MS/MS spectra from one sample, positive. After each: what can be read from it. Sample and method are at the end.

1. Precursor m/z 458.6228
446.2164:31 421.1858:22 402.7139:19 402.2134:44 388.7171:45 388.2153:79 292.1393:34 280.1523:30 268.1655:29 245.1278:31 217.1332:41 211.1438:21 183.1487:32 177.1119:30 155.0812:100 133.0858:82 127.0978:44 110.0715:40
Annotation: Low-mass fragments fit 127.0978 C5H11N4+, 110.0715 C5H8N3+. Often a marker: 110.0715 (histidine immonium); isomers are possible. Retention 8.6 min.

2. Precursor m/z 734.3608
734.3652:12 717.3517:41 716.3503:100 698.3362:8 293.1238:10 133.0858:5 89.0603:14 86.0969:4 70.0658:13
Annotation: Low-mass fragments fit 89.0603 C4H9O2+, 70.0658 C4H8N+. Retention 8.7 min.

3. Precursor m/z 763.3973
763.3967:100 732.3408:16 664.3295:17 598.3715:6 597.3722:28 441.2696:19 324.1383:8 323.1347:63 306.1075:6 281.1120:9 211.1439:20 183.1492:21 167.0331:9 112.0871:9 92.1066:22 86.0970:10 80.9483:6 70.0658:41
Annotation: Low-mass fragments fit 112.0871 C5H10N3+, 86.0970 C5H12N+, 70.0658 C4H8N+. Often a marker: 86.0970 (leucine or isoleucine immonium), 70.0658 (proline immonium); isomers are possible. Retention 8.8 min.

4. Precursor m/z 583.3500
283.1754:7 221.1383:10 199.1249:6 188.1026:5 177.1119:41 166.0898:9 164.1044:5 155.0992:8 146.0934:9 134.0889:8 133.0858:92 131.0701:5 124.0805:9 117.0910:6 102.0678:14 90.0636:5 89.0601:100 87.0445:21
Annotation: Low-mass fragments fit 117.0910 C6H13O2+, 89.0601 C4H9O2+, 87.0445 C4H7O2+. Often a marker: 89.0601 (polyethylene glycol unit); isomers are possible. Retention 8.8 min.

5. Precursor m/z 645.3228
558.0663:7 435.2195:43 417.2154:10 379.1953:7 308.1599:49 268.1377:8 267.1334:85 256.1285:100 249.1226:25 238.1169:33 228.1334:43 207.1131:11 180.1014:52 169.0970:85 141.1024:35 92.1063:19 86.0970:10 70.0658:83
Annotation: Low-mass fragments fit 141.1024 C7H13N2O+, 86.0970 C5H12N+, 70.0658 C4H8N+. Often a marker: 70.0658 (proline immonium); isomers are possible. Retention 8.9 min.

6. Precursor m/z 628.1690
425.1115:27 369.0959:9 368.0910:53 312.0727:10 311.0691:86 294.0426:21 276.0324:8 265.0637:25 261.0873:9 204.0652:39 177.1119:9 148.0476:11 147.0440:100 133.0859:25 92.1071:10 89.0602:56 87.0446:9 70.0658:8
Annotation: Low-mass fragments fit 89.0602 C4H9O2+, 87.0446 C4H7O2+, 70.0658 C4H8N+. Often a marker: 89.0602 (polyethylene glycol unit); isomers are possible. Retention 8.9 min.

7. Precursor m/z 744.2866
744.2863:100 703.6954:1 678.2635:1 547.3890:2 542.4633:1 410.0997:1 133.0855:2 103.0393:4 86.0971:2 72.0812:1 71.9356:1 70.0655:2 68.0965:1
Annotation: Low-mass fragments fit 103.0393 C4H7O3+, 86.0971 C5H12N+, 72.0812 C4H10N+, 70.0655 C4H8N+. Often a marker: 86.0971 (leucine or isoleucine immonium), 70.0655 (proline immonium); isomers are possible. Retention 8.9 min.

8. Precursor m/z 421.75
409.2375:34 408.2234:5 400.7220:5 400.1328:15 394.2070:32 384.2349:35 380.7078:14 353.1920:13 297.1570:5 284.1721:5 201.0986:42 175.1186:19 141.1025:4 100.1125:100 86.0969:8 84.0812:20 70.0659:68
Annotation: Low-mass fragments fit 100.1125 C6H14N+, 86.0969 C5H12N+, 84.0812 C5H10N+, 70.0659 C4H8N+. Often a marker: 84.0812 (lysine or pipecolate immonium), 70.0659 (proline immonium); isomers are possible. Retention 9.0 min.

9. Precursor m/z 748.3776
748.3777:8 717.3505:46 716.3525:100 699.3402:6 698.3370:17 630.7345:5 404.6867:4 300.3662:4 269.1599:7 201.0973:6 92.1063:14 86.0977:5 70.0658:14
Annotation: Low-mass fragments fit 70.0658 C4H8N+. Retention 9.0 min.

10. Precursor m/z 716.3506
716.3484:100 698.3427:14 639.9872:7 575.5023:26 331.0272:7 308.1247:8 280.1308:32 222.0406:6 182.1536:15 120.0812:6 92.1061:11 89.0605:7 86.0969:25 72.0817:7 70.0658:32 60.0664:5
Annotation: Low-mass fragments fit 120.0812 C8H10N+, 89.0605 C4H9O2+, 86.0969 C5H12N+, 70.0658 C4H8N+. Often a marker: 120.0812 (phenylalanine immonium), 89.0605 (polyethylene glycol unit), 86.0969 (leucine or isoleucine immonium); isomers are possible. Retention 9.0 min.

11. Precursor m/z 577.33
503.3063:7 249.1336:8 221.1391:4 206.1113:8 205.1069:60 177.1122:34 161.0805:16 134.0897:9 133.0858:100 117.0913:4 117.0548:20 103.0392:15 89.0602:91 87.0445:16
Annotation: Low-mass fragments fit 117.0548 C5H9O3+, 103.0392 C4H7O3+, 89.0602 C4H9O2+, 87.0445 C4H7O2+. Often a marker: 89.0602 (polyethylene glycol unit); isomers are possible. Retention 9.1 min.

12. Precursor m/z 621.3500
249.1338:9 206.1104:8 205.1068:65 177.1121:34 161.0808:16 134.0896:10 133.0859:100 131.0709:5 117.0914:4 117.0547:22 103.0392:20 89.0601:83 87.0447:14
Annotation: Low-mass fragments fit 117.0547 C5H9O3+, 103.0392 C4H7O3+, 89.0601 C4H9O2+, 87.0447 C4H7O2+. Often a marker: 89.0601 (polyethylene glycol unit); isomers are possible. Retention 9.1 min.

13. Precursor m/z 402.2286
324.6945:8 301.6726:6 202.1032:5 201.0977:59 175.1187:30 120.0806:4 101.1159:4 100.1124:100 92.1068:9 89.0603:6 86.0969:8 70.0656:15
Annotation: Low-mass fragments fit 100.1124 C6H14N+, 89.0603 C4H9O2+, 86.0969 C5H12N+, 70.0656 C4H8N+. Retention 9.1 min.

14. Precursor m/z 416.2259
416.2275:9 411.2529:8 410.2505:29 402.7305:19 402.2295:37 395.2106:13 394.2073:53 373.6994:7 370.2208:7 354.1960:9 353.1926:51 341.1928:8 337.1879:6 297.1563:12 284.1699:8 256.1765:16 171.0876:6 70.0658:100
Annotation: Low-mass fragments fit 171.0876 C6H11N4O2+, 70.0658 C4H8N+. Often a marker: 70.0658 (proline immonium); isomers are possible. Retention 9.2 min.

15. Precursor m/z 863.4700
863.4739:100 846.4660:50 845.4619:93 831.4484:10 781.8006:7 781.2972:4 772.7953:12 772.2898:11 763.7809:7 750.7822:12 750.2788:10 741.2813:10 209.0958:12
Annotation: Unknown. Retention 9.3 min.

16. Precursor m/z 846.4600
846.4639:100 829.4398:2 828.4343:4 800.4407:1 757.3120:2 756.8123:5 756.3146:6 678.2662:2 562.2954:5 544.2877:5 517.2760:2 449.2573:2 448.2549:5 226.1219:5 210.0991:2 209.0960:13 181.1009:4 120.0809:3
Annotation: Low-mass fragments fit 120.0809 C8H10N+. Often a marker: 120.0809 (phenylalanine immonium); isomers are possible. Retention 9.3 min.

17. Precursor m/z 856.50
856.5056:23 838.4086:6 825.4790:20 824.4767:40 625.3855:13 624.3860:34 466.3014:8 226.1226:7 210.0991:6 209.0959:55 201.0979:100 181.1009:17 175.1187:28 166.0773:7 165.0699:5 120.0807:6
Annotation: Low-mass fragments fit 120.0807 C8H10N+. Retention 9.6 min.

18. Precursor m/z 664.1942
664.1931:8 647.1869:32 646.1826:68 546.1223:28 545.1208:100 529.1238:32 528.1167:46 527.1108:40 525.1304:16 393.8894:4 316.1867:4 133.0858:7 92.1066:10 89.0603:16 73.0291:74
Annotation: Low-mass fragments fit 89.0603 C4H9O2+, 73.0291 C3H5O2+. Often a marker: 89.0603 (polyethylene glycol unit); isomers are possible. Retention 9.7 min.

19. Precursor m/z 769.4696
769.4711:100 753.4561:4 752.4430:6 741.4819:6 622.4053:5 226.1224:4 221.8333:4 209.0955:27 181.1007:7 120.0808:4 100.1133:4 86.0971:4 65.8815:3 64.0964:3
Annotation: Low-mass fragments fit 120.0808 C8H10N+, 86.0971 C5H12N+. Often a marker: 86.0971 (leucine or isoleucine immonium); isomers are possible. Retention 9.7 min.

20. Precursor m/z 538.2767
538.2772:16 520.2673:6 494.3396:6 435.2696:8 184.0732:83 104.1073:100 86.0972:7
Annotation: Low-mass fragments fit 104.1073 C5H14NO+, 86.0972 C5H12N+. Often a marker: 104.1073 (choline); isomers are possible. Retention 9.8 min.

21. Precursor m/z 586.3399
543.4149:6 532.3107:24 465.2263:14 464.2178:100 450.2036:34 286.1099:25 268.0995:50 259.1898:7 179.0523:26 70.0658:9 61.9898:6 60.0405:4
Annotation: Low-mass fragments fit 70.0658 C4H8N+. Retention 9.8 min.

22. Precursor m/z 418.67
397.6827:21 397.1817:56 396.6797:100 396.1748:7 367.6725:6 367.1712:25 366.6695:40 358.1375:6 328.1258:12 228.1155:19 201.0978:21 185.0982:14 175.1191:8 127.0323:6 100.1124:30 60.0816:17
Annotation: Low-mass fragments fit 100.1124 C6H14N+, 60.0816 C3H10N+. Retention 9.9 min.

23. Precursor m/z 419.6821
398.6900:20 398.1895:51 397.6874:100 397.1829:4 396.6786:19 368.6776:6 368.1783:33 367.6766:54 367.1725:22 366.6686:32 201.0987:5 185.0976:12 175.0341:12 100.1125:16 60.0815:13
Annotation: Low-mass fragments fit 100.1125 C6H14N+, 60.0815 C3H10N+. Retention 10.0 min.

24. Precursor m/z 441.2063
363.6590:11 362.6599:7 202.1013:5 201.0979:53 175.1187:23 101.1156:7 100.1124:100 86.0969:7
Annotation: Low-mass fragments fit 100.1124 C6H14N+, 86.0969 C5H12N+. Retention 10.1 min.

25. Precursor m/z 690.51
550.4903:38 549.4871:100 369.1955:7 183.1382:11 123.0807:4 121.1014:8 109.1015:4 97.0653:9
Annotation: Low-mass fragments fit 121.1014 C9H13+, 97.0653 C6H9O+. Retention 10.2 min.

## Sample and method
Sample origin: Theonella swinhoei
Instrument: Q Exactive
Preparation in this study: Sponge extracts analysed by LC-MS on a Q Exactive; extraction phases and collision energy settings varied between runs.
Study design: Extracts of Theonella swinhoei (white chemotype) sponges from Israel and Japan were analysed by LC-MS to study production of theonellamide peptides. Runs cover whole sponge, separated cell fractions and different extraction or acquisition settings.
This injection: material: sponge tissue
Title: Theonella swinhoei (white chemotype)
Accession: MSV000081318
